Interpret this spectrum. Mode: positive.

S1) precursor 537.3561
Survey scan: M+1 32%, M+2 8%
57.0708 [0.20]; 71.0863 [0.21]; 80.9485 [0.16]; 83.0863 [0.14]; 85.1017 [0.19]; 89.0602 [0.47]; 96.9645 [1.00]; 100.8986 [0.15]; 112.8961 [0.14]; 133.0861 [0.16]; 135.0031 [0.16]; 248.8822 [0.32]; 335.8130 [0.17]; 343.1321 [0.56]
Ion formula C29H54KO6+; adduct and structure open. This ion alone may not settle the call. Some main peaks are unassigned, so the spectrum may be mixed. RT 472 s. CE 27.5.

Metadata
Organism or sample type: Homo sapiens
Acquired on: Thermo Q Exactive Orbitrap
This injection: clinical group: healthy; material: adipose tissue; extract: hexane phase (neutral lipids); extraction phase: HEX; chromatography: Reversed phase; Thermo Accucore C18 (150 x 2.1mm,2.6um); sample source: Gluteal WAT
Dataset: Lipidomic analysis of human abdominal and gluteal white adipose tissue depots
